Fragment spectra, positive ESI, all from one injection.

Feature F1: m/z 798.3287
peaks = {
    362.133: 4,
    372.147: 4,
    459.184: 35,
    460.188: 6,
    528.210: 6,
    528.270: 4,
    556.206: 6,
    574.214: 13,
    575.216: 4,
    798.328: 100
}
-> Likely formula C35H49N7O13 ([M+Na]+, ion C35H49N7NaO13+). Another ion of the same compound would help confirm this. Confidence 0.72. RT 7.8 min.

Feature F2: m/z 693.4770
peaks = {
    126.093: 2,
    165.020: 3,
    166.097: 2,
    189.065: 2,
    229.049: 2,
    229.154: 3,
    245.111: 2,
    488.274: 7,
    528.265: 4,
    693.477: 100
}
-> Fragments with one fitting formula: 166.097 C8H12N3O+. No formula scored well. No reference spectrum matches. RT 9.0 min.

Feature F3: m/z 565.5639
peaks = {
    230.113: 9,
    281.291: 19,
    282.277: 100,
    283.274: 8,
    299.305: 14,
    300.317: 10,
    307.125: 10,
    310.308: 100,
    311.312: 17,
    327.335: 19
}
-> Ion formula C36H73N2O2+; adduct and structure open. A better scan would help confirm this. RT 8.8 min.

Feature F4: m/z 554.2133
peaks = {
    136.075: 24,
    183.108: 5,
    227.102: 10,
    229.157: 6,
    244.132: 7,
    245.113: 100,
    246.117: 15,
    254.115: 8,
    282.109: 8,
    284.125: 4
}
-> Best ion formula, uncertain: C28H32N3O9+. A better scan would help confirm this. Confidence 0.72. RT 7.1 min.
Fragment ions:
- 136.075 C8H10NO+
- 227.102 C10H15N2O4+
- 244.132 C15H18NO2+
- 245.113 C10H17N2O5+

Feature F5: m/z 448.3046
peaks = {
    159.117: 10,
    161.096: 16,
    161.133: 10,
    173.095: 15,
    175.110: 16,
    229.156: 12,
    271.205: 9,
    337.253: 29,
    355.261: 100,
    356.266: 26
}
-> Ion formula C26H42NO5+; adduct and structure open. Class: Steroids and steroid derivatives. A better scan would help confirm this. Confidence 0.95. RT 7.7 min.
Fragment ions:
- 159.117 C12H15+
- 161.096 C11H13O+
- 173.095 C12H13O+
- 175.110 C12H15O+
- 271.205 C19H27O+
- 355.261 C24H35O2+

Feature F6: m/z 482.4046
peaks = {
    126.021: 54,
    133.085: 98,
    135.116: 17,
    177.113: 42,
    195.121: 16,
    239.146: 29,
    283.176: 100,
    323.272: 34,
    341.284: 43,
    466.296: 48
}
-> Ion formula C25H56NO7+; adduct and structure open. A better scan would help confirm this. RT 9.5 min.

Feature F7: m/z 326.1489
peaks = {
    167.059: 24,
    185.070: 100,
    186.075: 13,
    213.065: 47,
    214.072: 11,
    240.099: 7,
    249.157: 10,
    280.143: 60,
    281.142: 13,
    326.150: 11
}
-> [M+H]+ of C18H19N3O3; a weak lead is CC(C)CC(NC(=O)c1cc2c(cn1)[nH]c1ccccc12)C(=O)O or something close to it. Class: Carboxylic acids and derivatives. Confidence 0.50. RT 8.9 min.
Structure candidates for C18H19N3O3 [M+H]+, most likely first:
- CC(C)CC(NC(=O)c1cc2c(cn1)[nH]c1ccccc12)C(=O)O 50%
- CCC(C)C(NC(=O)c1cc2c(cn1)[nH]c1ccccc12)C(=O)O 7%
- something else 43%
Fragment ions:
- 167.059 C11H7N2+
- 185.070 C11H9N2O+
- 213.065 C12H9N2O2+
- 214.072 C12H10N2O2+•
- 280.143 C17H18N3O+
- 326.150 precursor

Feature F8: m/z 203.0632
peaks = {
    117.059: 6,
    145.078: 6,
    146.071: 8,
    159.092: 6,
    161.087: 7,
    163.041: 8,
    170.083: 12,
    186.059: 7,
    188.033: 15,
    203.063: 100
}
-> Best ion formula, uncertain: C11H11N2S+. A better scan would help confirm this. RT 10.1 min.

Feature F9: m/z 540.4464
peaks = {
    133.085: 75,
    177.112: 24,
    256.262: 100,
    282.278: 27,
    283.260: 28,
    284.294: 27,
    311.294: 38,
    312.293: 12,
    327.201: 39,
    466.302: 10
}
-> Best ion formula, uncertain: C28H62NO8+. Confidence 0.58. RT 9.8 min.
Fragment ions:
- 256.262 C16H34NO+
- 282.278 C18H36NO+
- 284.294 C18H38NO+
- 327.201 C14H31O8+

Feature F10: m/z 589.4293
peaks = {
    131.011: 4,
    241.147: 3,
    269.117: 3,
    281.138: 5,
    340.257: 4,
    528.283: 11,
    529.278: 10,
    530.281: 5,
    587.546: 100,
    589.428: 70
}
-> Best ion formula, uncertain: C30H62NaO9+. Another ion of the same compound would help confirm this. RT 10.0 min.

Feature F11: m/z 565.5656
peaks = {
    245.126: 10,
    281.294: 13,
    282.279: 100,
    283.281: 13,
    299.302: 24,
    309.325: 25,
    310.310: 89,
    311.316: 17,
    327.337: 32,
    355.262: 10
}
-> Likely N-[2-(hexadecanoylamino)ethyl]octadecanamide, CCCCCCCCCCCCCCCCCC(=O)NCCNC(=O)CCCCCCCCCCCCCCC or a close isomer (C36H72N2O2, [M+H]+). Confidence 0.72. RT 8.9 min.
Structure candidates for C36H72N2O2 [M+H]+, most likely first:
- N-[2-(hexadecanoylamino)ethyl]octadecanamide, CCCCCCCCCCCCCCCCCC(=O)NCCNC(=O)CCCCCCCCCCCCCCC 72%
- something else 28%
Fragment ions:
- 281.294 C18H37N2+
- 282.279 C18H36NO+
- 309.325 C20H41N2+
- 310.310 C20H40NO+
- 327.337 C20H43N2O+

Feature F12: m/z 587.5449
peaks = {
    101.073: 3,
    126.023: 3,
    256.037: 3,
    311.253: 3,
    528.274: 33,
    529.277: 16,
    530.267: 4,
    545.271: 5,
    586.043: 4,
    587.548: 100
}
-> Ion formula C36H72N2NaO2+; adduct and structure open. Another ion of the same compound would help confirm this. RT 9.3 min.

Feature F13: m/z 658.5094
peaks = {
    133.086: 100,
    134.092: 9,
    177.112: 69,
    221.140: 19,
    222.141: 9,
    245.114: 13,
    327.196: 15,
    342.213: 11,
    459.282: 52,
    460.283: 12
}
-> Best ion formula, uncertain: C33H72NO11+. A better scan would help confirm this. Confidence 0.73. RT 9.4 min.
Structure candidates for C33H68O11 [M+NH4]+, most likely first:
- C13-Alcohol-10-ethoxylate, CCCCCCCCCCCCCOCCOCCOCCOCCOCCOCCOCCOCCOCCOCCO 19%
- something else 81%
Fragment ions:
- 133.086 C6H13O3+
- 177.112 C8H17O4+
- 221.140 C13H19NO2+•

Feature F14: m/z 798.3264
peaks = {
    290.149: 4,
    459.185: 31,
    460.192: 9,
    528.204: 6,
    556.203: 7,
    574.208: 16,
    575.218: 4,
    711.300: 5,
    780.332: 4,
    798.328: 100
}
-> Best ion formula, uncertain: C35H49N7NaO13+. Another ion of the same compound would help confirm this. Confidence 0.68. RT 7.8 min.
Fragment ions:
- 290.149 C15H20N3O3+
- 798.328 precursor

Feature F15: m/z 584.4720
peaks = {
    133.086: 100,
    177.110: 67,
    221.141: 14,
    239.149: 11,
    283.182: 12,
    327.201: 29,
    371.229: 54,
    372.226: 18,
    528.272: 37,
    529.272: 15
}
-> Best ion formula, uncertain: C30H66NO9+. A better scan would help confirm this. RT 9.8 min.

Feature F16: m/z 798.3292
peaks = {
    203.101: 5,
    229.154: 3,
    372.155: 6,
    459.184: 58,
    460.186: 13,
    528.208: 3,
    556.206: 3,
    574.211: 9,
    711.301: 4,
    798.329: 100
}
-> Likely formula C35H49N7O13 ([M+Na]+, ion C35H49N7NaO13+). Another ion of the same compound would help confirm this. Confidence 0.82. RT 7.1 min.
Fragment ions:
- 229.154 C11H21N2O3+
- 798.329 precursor

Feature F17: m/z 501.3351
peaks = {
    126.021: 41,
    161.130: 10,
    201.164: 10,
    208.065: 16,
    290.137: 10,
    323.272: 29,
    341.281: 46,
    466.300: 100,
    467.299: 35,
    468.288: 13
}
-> Ion formula C26H49N2O5S+; adduct and structure open. RT 7.9 min.

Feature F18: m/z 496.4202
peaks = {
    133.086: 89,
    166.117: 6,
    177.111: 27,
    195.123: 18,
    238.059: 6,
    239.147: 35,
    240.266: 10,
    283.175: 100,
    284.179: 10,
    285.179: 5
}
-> Best ion formula, uncertain: C26H58NO7+. A better scan would help confirm this. Confidence 0.79. RT 9.8 min.
Structure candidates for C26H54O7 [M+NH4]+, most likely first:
- 3,6,9,12,15,18-Hexaoxadotriacontan-1-ol, CCCCCCCCCCCCCCOCCOCCOCCOCCOCCOCCO 28%
- something else 72%
Fragment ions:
- 283.175 C12H27O7+

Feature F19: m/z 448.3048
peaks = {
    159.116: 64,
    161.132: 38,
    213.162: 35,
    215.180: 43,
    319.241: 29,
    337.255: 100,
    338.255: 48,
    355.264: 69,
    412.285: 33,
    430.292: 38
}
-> Ion formula C26H42NO5+; adduct and structure open. A better scan would help confirm this. RT 7.5 min.

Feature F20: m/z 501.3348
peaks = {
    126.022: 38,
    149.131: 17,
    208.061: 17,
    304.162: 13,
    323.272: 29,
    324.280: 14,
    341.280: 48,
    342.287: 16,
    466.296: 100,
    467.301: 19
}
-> Likely Taurolithocholic acid, CC(CCC(=O)NCCS(=O)(=O)O)C1CCC2C3CCC4CC(O)CCC4(C)C3CCC12C or a close isomer (C26H45NO5S, [M+NH4]+). Confidence 0.78. RT 8.4 min.
Structure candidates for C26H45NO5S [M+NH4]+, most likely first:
- Taurolithocholic acid, CC(CCC(=O)NCCS(=O)(=O)O)C1CCC2C3CCC4CC(O)CCC4(C)C3CCC12C 26%
- CC(CCC(=O)NCCS(=O)(=O)O)C1CCC2C3CCC4CC(O)CCC4(C)C3CC(C)C12 5%
- CC(CCC(=O)NCCS(=O)(=O)O)C1CCC2C3CCC4CCCCC4(C)C3CC(O)C12C (in silico) 4%
- CC(CCC(=O)NCCS(=O)(=O)O)C1CCC2C3C(O)CC4CCCCC4(C)C3CCC12C 4%
- something else 61%
Fragment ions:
- 126.022 C2H8NO3S+
- 149.131 C11H17+
- 208.061 C10H10NO4+
- 323.272 C24H35+
- 324.280 C24H36+•
- 466.296 C26H44NO4S+

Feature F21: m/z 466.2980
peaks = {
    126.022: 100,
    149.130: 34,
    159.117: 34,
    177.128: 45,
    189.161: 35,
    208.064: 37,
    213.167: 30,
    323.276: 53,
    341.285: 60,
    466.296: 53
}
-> Taurolithocholic acid, CC(CCC(=O)NCCS(=O)(=O)O)C1CCC2C3CCC4CC(O)CCC4(C)C3CCC12C or a close isomer (C26H45NO5S, [M+H-H2O]+). Class: Steroids and steroid derivatives. A better scan would help confirm this. Confidence 0.93. RT 7.4 min.
Structure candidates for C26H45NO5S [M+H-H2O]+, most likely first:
- Taurolithocholic acid, CC(CCC(=O)NCCS(=O)(=O)O)C1CCC2C3CCC4CC(O)CCC4(C)C3CCC12C 20%
- something else 80%
Fragment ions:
- 126.022 C2H8NO3S+
- 159.117 C12H15+
- 208.064 C7H14NO4S+
- 213.167 C13H25S+
- 323.276 C21H39S+
- 341.285 C21H41OS+
- 466.296 precursor

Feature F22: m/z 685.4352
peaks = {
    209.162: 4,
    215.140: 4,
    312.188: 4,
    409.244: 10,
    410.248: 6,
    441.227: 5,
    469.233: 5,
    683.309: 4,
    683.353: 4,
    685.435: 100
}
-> Ion formula C42H63NaO4P+; adduct and structure open. Another ion of the same compound would help confirm this. RT 10.1 min.

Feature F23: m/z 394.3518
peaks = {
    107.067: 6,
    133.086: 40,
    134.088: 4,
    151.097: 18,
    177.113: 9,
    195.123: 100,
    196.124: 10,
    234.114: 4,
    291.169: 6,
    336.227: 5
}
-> Likely formula C21H44O5 ([M+NH4]+, ion C21H48NO5+). A better scan would help confirm this. Confidence 0.70. RT 9.5 min.
Structure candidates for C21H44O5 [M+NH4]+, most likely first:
- 2-[2-[2-(2-tridecoxyethoxy)ethoxy]ethoxy]ethanol, CCCCCCCCCCCCCOCCOCCOCCOCCO 27%
- something else 73%
Fragment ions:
- 151.097 C6H15O4+
- 195.123 C8H19O5+

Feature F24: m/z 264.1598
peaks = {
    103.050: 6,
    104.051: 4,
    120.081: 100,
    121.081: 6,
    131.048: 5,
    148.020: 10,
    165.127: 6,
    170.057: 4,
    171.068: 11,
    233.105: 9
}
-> [M+H]+ of C15H21NO3; a weak lead is 2-(4-methylpentanoylamino)-3-phenylpropanoic acid, CC(C)CCC(=O)NC(Cc1ccccc1)C(=O)O or something close to it. Class: Carboxylic acids and derivatives. Confidence 0.52. RT 7.7 min.
Fragment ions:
- 120.081 C8H10N+
- 131.048 C9H7O+
- 165.127 C11H17O+

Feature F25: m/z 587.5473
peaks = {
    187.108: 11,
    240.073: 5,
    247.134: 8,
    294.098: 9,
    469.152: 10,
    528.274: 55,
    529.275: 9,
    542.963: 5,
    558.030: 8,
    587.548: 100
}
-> Best ion formula, uncertain: C36H72N2NaO2+. Another ion of the same compound would help confirm this. RT 8.9 min.

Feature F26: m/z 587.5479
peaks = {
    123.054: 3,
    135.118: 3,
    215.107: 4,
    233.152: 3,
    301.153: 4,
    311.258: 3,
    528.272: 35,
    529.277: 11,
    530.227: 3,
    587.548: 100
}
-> Ion formula C36H72N2NaO2+; adduct and structure open. Another ion of the same compound would help confirm this. RT 9.7 min.

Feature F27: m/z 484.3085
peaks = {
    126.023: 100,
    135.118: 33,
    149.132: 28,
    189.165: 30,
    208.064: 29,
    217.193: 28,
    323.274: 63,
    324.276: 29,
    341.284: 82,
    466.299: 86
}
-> Ion formula C26H46NO5S+; adduct and structure open. A better scan would help confirm this. RT 9.6 min.

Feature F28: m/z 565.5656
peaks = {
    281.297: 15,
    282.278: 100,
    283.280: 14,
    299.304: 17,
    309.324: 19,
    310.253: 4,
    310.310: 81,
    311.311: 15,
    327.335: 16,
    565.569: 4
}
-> Likely N-[2-(hexadecanoylamino)ethyl]octadecanamide, CCCCCCCCCCCCCCCCCC(=O)NCCNC(=O)CCCCCCCCCCCCCCC or a close isomer (C36H72N2O2, [M+H]+). Class: Fatty Acyls. A better scan would help confirm this. Confidence 0.73. RT 10.0 min.
Structure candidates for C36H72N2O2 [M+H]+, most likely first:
- N-[2-(hexadecanoylamino)ethyl]octadecanamide, CCCCCCCCCCCCCCCCCC(=O)NCCNC(=O)CCCCCCCCCCCCCCC 73%
- something else 27%
Fragment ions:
- 282.278 C18H36NO+
- 299.304 C18H39N2O+
- 310.310 C20H40NO+
- 327.335 C20H43N2O+
- 565.569 precursor

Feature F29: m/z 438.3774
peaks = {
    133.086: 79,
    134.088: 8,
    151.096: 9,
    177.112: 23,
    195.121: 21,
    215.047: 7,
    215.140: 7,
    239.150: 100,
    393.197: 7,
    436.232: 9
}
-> Best ion formula, uncertain: C23H52NO6+. A better scan would help confirm this. Confidence 0.77. RT 9.5 min.
Structure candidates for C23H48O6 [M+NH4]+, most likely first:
- 2-[2-[2-[2-(2-tridecoxyethoxy)ethoxy]ethoxy]ethoxy]ethanol, CCCCCCCCCCCCCOCCOCCOCCOCCOCCO 10%
- something else 90%
Fragment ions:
- 151.096 C6H15O4+
- 195.121 C8H19O5+

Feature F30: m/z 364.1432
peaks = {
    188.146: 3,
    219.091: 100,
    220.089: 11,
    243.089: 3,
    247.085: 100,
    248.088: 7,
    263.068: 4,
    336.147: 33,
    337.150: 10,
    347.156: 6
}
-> No formula scored well. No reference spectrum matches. RT 7.4 min.

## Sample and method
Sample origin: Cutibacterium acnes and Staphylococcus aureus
Instrument: maXis
Sample: method: C18 reversed phase, ESI positive, maXis Q-TOF; treatment: coculture; medium: BHI liquid medium; strain: KPA171202 and JE2; material: culture supernatant XAD16 extract; setting: anaerobic culture
Project: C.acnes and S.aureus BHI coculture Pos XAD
